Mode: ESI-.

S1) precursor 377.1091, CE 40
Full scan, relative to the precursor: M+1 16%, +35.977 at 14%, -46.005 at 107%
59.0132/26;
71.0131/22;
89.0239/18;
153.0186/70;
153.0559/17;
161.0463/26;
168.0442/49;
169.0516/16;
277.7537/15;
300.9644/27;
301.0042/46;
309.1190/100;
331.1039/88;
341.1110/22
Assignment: Ion formula C15H21O11-; adduct and structure open. Another ion of the same compound would help confirm this. Observed at 4.8 min.

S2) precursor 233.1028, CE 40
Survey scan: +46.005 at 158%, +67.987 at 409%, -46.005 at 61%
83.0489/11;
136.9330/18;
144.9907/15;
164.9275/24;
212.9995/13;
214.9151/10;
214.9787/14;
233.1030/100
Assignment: Reads as inorganic or metal-containing ion. A better scan would help confirm this. Observed at 4.7 min.

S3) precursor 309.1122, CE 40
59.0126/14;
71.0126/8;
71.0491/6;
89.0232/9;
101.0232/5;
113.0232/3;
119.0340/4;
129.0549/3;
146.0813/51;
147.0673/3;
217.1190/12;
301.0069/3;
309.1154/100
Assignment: No annotation. The spectrum may be mixed. Observed at 4.8 min.

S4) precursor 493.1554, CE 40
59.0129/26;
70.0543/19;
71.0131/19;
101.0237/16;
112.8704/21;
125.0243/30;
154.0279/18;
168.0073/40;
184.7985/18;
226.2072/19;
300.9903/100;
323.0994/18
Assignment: Best ion formula, uncertain: C20H29O14-. A better scan would help confirm this. Observed at 4.7 min.

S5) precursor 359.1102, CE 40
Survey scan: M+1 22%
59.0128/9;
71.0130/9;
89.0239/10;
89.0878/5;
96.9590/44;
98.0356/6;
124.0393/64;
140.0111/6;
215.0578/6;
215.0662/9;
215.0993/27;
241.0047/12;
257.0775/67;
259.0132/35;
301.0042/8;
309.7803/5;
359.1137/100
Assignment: Unassigned. Observed at 4.8 min.

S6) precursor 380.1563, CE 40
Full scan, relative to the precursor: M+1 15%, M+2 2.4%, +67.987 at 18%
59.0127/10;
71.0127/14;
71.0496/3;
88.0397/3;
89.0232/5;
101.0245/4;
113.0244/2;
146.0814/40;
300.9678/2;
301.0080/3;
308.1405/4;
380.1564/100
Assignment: No annotation. Observed at 4.7 min.

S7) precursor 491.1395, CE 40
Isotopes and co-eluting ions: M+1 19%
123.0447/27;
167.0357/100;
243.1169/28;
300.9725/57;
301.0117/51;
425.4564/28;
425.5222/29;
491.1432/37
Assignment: Ion formula C20H27O14-; adduct and structure open. A better scan would help confirm this. Observed at 4.7 min.

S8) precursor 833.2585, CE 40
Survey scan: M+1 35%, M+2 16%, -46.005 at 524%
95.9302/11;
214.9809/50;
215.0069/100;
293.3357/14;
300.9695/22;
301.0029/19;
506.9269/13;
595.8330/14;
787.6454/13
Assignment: Best ion formula, uncertain: C32H49O25-. Another ion of the same compound would help confirm this. Some main peaks are unassigned, so the spectrum may be mixed. Observed at 4.8 min.

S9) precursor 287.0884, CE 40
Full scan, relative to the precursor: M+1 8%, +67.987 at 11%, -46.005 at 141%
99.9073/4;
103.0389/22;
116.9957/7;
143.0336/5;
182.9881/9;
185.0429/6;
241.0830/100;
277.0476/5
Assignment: Best ion formula, uncertain: C11H15N2O7-. Observed at 4.8 min.

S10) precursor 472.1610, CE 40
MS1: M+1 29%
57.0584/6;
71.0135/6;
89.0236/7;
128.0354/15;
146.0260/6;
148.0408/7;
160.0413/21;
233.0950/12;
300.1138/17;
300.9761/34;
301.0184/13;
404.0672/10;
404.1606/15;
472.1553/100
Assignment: Reads as metal adduct ion. Observed at 4.8 min.

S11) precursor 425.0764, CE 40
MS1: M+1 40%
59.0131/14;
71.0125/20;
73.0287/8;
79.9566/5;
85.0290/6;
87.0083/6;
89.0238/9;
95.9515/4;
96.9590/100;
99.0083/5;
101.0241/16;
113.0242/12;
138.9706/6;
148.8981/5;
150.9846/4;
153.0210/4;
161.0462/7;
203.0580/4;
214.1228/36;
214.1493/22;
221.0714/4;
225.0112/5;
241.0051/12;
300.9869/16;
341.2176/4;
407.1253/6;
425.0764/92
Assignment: Unknown. Observed at 4.8 min.

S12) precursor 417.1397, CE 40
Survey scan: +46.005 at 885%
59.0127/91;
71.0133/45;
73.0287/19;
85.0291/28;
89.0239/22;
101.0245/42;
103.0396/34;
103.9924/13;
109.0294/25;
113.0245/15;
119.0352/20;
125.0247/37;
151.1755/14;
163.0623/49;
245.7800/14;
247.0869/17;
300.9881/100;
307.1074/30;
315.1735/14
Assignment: Best ion formula, uncertain: C18H25O11-. A better scan would help confirm this. Observed at 4.8 min.
Chance of each structure for C18H26O11 [M-H]-: CC1OC(OCC2OC(Oc3ccc(O)cc3)C(O)C(O)C2O)C(O)C(O)C1O, p=0.27; COc1ccccc1OC1OC(COC2OC(CO)C(O)C2O)C(O)C(O)C1O, p=0.09; COc1ccc(OC2OC(COC3OCC(O)C(O)C3O)C(O)C(O)C2O)cc1, p=0.03; none of these, p=0.61
Peaks: 113.0245 C5H5O3-; 109.0294 C6H5O2-; 103.0396 C4H7O3-; 101.0245 C4H5O3-; 89.0239 C3H5O3-; 85.0291 C4H5O2-; 73.0287 C3H5O2-; 71.0133 C3H3O2-; 59.0127 C2H3O2-

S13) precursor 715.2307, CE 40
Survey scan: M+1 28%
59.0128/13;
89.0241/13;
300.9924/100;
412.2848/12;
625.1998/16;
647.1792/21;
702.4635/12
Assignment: Best ion formula, uncertain: C28H43O21-. Another ion of the same compound would help confirm this. Observed at 4.8 min.

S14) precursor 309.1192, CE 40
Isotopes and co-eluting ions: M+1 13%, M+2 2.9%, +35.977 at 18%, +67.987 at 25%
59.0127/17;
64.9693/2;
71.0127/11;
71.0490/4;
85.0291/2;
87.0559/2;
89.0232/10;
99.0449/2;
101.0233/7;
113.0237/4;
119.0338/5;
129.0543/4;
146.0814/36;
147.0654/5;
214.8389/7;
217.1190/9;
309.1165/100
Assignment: Mass differences fit C6H10O5 to 147.0654, C6H12O6 to 129.0543. Observed at 4.7 min.

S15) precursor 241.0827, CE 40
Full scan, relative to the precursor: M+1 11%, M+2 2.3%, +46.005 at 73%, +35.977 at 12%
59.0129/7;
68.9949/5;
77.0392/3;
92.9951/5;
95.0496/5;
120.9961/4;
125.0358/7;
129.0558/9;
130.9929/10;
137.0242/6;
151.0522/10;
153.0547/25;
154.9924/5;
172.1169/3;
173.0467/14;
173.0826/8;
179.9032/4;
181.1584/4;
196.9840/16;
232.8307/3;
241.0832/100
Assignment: Unknown. Observed at 4.7 min.

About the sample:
Species: Triticum aestivum
Acquired on: Thermo Q Exactive HF-X Orbitrap
Run details: material: grain; method: negative polarity, C18; strain: Zhoumai 22; extract: 80% methanol; sample source: wheat grains; chromatography: Reversed phase; Thermo Hypersil GOLD C18 (100 x 2.1mm, 1.9um)
Data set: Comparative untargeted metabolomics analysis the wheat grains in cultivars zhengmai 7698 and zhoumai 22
